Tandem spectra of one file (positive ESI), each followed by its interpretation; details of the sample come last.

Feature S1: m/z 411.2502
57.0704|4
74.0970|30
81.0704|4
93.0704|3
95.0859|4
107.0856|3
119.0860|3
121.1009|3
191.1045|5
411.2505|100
Tentative composition C24H36NaO4+. Another ion of the same compound would help confirm this. Observed at 9.1 min.

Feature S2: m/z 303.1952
58.0658|24
81.0704|18 = C6H9+
91.0547|67 = C7H7+
93.0702|18 = C7H9+
107.0857|17 = C8H11+
120.0558|100
121.1013|24
177.0546|34 = C10H9O3+
212.2371|24
286.1545|22
The ion is C19H27O3+. Observed at 9.1 min.

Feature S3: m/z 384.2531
57.0705|13 = C4H9+
74.0970|100 = C4H12N+
81.0703|7 = C6H9+
93.0704|5 = C7H9+
95.0861|8 = C7H11+
105.0700|5 = C8H9+
107.0861|7 = C8H11+
109.1012|4 = C8H13+
119.0854|5 = C9H11+
131.0858|5
Tentative composition C24H34NO3+. Observed at 9.2 min.

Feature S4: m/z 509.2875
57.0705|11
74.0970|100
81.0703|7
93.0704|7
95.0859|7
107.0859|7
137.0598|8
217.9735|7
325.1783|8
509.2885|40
Tentative composition C26H46KO7+. Another ion of the same compound would help confirm this. Some main peaks are unassigned, so the spectrum may be mixed. Observed at 9.2 min.

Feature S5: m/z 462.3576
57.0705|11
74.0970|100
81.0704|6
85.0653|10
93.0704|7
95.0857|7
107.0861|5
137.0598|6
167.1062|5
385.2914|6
Formula candidates: C28H48NO4+ (81% of fragment height). The first would be C28H47NO4 as [M+H]+. Assuming C28H48NO4+: assigned ions: 167.1062 C10H15O2+, 137.0598 C8H9O2+, 107.0861 C8H11+, 95.0857 C7H11+, 93.0704 C7H9+, 85.0653 C5H9O+, 81.0704 C6H9+, 74.0970 C4H12N+, 57.0705 C4H9+. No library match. Observed at 9.2 min.

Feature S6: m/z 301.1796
71.0498|21 = C4H7O+
91.0547|24 = C7H7+
120.0558|55
133.1012|18
157.1013|18 = C12H13+
195.1168|39 = C15H15+
237.1637|31 = C18H21+
255.1743|22 = C18H23O+
286.1550|15
301.1797|100 = precursor
The ion is C19H25O3+. Observed at 9.2 min.

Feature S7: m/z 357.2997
69.0705|21 = C5H9+
81.0704|20 = C6H9+
83.0861|17 = C6H11+
93.0703|14 = C7H9+
95.0859|20 = C7H11+
109.1014|15 = C8H13+
121.1013|20
135.1168|14 = C10H15+
137.0597|100 = C8H9O2+
151.0388|21
C21H41O4+; most likely C21H40O4 as [M+H]+. No structure assigned. Observed at 9.2 min.

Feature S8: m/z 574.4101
57.0706|11 = C4H9+
74.0970|100 = C4H12N+
75.1003|4
93.0703|3
287.2001|6
333.2057|17
334.2085|4
Tentative composition C34H56NO6+. Observed at 9.2 min.

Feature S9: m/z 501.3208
74.0970|100
93.0703|29 = C7H9+
133.1011|37
147.0803|38
151.1117|34 = C10H15O+
187.1115|34 = C13H15O+
269.1895|33
287.2001|41
315.1952|30 = C20H27O3+
333.2059|84 = C20H29O4+
Tentative composition C30H45O6+. Observed at 9.2 min.
Structure candidates for C30H44O6 [M+H]+, most likely first: CCC1COC2C(C)OC(OCC34CC5C(C)CCC5C5(C=O)CC3C=C(C(C)C)C54C(=O)O)CC12 0.06; CC(C)C1=CC2CC3(C=O)C4CCC(C)C4CC2(COC2CC4C(OCC4(C)C)C(C)O2)C13C(=O)O 0.04; something else 0.90

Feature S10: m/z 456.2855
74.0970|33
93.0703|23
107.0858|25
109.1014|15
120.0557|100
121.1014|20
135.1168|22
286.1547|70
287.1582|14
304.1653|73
Low-mass fragments fit 135.1168 C10H15+, 120.0557 C6H6N3+, 109.1014 C8H13+, 107.0858 C8H11+, 93.0703 C7H9+, 74.0970 C4H12N+. Formula: undetermined. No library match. Observed at 9.2 min.

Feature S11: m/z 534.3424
57.0706|11 = C4H9+
74.0970|100
93.0703|6 = C7H9+
107.0858|5 = C8H11+
121.1010|5
137.0598|6 = C8H9O2+
185.1151|5
217.2377|5
315.1953|6 = C20H27O3+
333.2067|6 = C20H29O4+
Tentative composition C30H48NO7+. Observed at 9.2 min.

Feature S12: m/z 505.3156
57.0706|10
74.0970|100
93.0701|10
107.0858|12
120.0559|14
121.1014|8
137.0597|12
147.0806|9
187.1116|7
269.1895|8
Low-mass fragments fit 120.0559 C6H6N3+, 107.0858 C8H11+, 93.0701 C7H9+, 74.0970 C4H12N+. Formula: undetermined. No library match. Observed at 9.2 min.

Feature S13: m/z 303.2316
81.0704|24 = C6H9+
91.0547|36 = C7H7+
95.0859|29 = C7H11+
120.0558|100
121.1013|29
133.1012|24
177.0546|43
197.1326|35
286.1548|24
303.2318|31 = precursor
The ion is C20H31O2+. Observed at 9.2 min.

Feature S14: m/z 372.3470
57.0706|61 = C4H9+
69.0705|96 = C5H9+
74.0970|100 = C4H12N+
81.0704|96 = C6H9+
83.0861|83 = C6H11+
95.0860|87 = C7H11+
97.1015|63 = C7H13+
109.1016|58 = C8H13+
121.1013|63
151.0392|63
Tentative composition C22H46NO3+. Observed at 9.2 min.

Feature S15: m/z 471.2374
57.0706|6 = C4H9+
67.0548|11 = C5H7+
74.0970|39
81.0704|11 = C6H9+
123.1169|8 = C9H15+
133.1010|6
193.0496|16 = C10H9O4+
275.1271|5
321.1330|100 = C17H21O6+
322.1363|21
Tentative composition C27H35O7+. Observed at 9.2 min.

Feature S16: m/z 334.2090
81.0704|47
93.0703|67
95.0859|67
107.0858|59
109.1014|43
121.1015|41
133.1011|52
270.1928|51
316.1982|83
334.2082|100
C20H29O4+; most likely C20H28O4 as [M+H]+. No structure assigned. The selected precursor is its M+1 isotope peak. Observed at 9.2 min.

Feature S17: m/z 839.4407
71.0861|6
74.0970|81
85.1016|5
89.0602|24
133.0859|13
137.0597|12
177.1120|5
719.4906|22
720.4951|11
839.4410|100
Low-mass fragments fit 89.0602 C4H9O2+, 85.1016 C6H13+, 74.0970 C4H12N+, 71.0861 C5H11+. Formula: undetermined. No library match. Observed at 9.2 min.

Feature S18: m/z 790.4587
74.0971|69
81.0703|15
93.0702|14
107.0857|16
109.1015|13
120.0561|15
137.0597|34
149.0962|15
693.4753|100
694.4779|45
Low-mass fragments fit 120.0561 C6H6N3+, 109.1015 C8H13+, 107.0857 C8H11+, 93.0702 C7H9+, 81.0703 C6H9+, 74.0971 C4H12N+. Formula: undetermined. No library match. Observed at 9.2 min.

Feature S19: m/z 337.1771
69.0706|12 = C5H9+
74.0970|15
81.0704|13 = C6H9+
93.0704|13 = C7H9+
95.0859|14 = C7H11+
107.0497|10 = C7H7O+
107.0859|13 = C8H11+
119.0860|11 = C9H11+
121.1016|10
337.1773|100 = precursor
C20H26NaO3+; most likely C20H26O3 as [M+Na]+. No structure assigned. Observed at 9.3 min.

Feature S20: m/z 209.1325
71.0497|19
81.0705|18 = C6H9+
93.0703|18 = C7H9+
95.0859|16 = C7H11+
107.0857|27 = C8H11+
155.0854|29 = C12H11+
167.0853|28 = C13H11+
181.1012|19 = C14H13+
194.1087|27 = C15H14+•
209.1330|100 = precursor
Tentative composition C16H17+. Observed at 9.3 min.

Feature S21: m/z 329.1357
71.0497|10 = C4H7O+
182.1089|22 = C14H14+•
187.1116|8 = C13H15O+
197.1324|45 = C15H17+
201.0911|10 = C13H13O2+
203.1066|10 = C13H15O2+
215.1429|40 = C15H19O+
267.1728|8
285.1839|13
329.1359|100 = precursor
Tentative composition C17H22NaO5+. Observed at 9.3 min.

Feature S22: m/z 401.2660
74.0970|18
93.0705|4 = C7H9+
95.0862|4 = C7H11+
107.0858|5 = C8H11+
120.0558|7
121.1009|5
191.1046|4 = C10H16NaO2+
233.1521|5 = C13H22NaO2+
343.2247|8 = C20H32NaO3+
401.2667|100 = precursor
The ion is C23H38NaO4+. Another ion of the same compound would help confirm this. Observed at 9.3 min.

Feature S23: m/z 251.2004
57.0706|30 = C4H9+
67.0548|35 = C5H7+
69.0705|54 = C5H9+
81.0704|65 = C6H9+
95.0859|86 = C7H11+
107.0858|42 = C8H11+
109.1015|55 = C8H13+
191.1793|100 = C14H23+
195.1171|61
209.1324|71
C16H27O2+; most likely C16H26O2 as [M+H]+. No structure assigned. Observed at 9.3 min.
Structure candidates for C16H26O2 [M+H]+, most likely first: Sclareolide, CC1(C)CCCC2(C)C1CCC1(C)OC(=O)CC12 0.12; CC1CCC2C(C)(C)CCCC23OC(=O)CC13C 0.07; CC1CCC2C(C)(C)CCCC23CC(=O)OC13C 0.05; CC1CC2C(C)(C)CCCC2(C)C2CC(=O)OC12 0.04; something else 0.72

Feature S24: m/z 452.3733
57.0706|11 = C4H9+
74.0970|100
75.1003|4
81.0704|5 = C6H9+
93.0704|6 = C7H9+
107.0859|5 = C8H11+
120.0558|11
135.1170|4 = C10H15+
286.1547|9
304.1653|9
Tentative composition C27H50NO4+. Observed at 9.3 min.

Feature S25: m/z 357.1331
74.0970|22
81.0703|6 = C6H9+
95.0859|5 = C7H11+
137.0597|100 = C8H9O2+
138.0629|10
151.0389|24 = C8H7O3+
175.0751|6 = C11H11O2+
253.1952|6
327.1224|6 = C19H19O5+
357.1282|6
C20H21O6+; most likely C20H20O6 as [M+H]+. No structure assigned. Observed at 9.3 min.
Structure candidates, most likely first: Pluviatilol, COc1cc(C2OCC3C(c4ccc5c(c4)OCO5)OCC23)ccc1O as [M+H]+ 0.24; 6-hydroxypinoresinol, COc1cc(C2OCC3C2COC3(O)c2ccc(O)c(OC)c2)ccc1O as [M+H-H2O]+ 0.09; something else 0.67

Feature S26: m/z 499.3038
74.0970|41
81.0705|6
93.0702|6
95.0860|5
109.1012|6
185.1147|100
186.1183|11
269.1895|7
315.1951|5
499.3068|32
Tentative composition C30H43O6+. A better scan would help confirm this. Some main peaks are unassigned, so the spectrum may be mixed. Observed at 9.3 min.

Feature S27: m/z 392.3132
57.0705|14 = C4H9+
74.0970|100 = C4H12N+
81.0705|16 = C6H9+
91.0547|20 = C7H7+
95.0858|15 = C7H11+
107.0859|16 = C8H11+
147.0804|15
250.1772|13
264.1938|17 = C14H27NNaO2+
392.3130|71 = precursor
C22H43NNaO3+; most likely C22H43NO3 as [M+Na]+. No structure assigned. Another ion of the same compound would help confirm this. Observed at 9.3 min.

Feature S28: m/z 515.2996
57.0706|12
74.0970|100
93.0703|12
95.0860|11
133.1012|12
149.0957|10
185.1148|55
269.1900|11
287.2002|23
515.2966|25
Tentative composition C30H43O7+. Some main peaks are unassigned, so the spectrum may be mixed. Observed at 9.3 min.

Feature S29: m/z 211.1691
71.0497|70 = C4H7O+
81.0704|52 = C6H9+
93.0704|34 = C7H9+
95.0860|57 = C7H11+
105.0702|46 = C8H9+
107.0857|98 = C8H11+
123.0805|35
143.0854|100
154.1226|38
155.0853|39
The ion is C13H23O2+. Observed at 9.4 min.

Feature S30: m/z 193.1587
93.0703|43 = C7H9+
105.0701|38 = C8H9+
107.0858|57 = C8H11+
133.1011|39
135.1170|45 = C10H15+
141.9703|100
147.1168|50 = C11H15+
152.0707|39
170.9731|81
193.1582|35 = precursor
C13H21O+; most likely C13H20O as [M+H]+. No structure assigned. Observed at 9.4 min.

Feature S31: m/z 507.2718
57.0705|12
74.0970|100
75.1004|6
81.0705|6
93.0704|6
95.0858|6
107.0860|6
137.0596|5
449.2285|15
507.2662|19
Tentative composition C29H40NaO6+. Another ion of the same compound would help confirm this. Some main peaks are unassigned, so the spectrum may be mixed. Observed at 9.4 min.

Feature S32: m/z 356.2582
57.0706|10 = C4H9+
74.0970|62 = C4H12N+
81.0705|7 = C6H9+
95.0862|7 = C7H11+
107.0857|8 = C8H11+
137.0597|100 = C8H9O2+
138.0629|8
142.1227|7 = C8H16NO+
151.0389|25
253.1954|9 = C19H25+
The ion is C23H34NO2+. A better scan would help confirm this. Observed at 9.4 min.

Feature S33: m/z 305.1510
69.0705|27 = C5H9+
81.0705|34 = C6H9+
95.0860|36 = C7H11+
105.0702|24 = C8H9+
107.0859|42 = C8H11+
121.1014|25
133.1014|24
177.0546|100
203.0704|26
215.1425|29
The ion is C19H22NaO2+. Another ion of the same compound would help confirm this. Observed at 9.4 min.

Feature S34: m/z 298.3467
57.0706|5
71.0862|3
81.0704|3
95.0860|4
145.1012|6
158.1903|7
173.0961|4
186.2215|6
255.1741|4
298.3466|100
The ion is C20H44N+. Observed at 9.4 min.

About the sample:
Source given for the study: environmental samples
Acquired on: Q Exactive HF
Preparation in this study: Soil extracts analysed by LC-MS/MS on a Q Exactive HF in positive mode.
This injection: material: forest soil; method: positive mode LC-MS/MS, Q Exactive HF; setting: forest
Project: Tuebingen Forest Soil Meta-Metabolome
Accession: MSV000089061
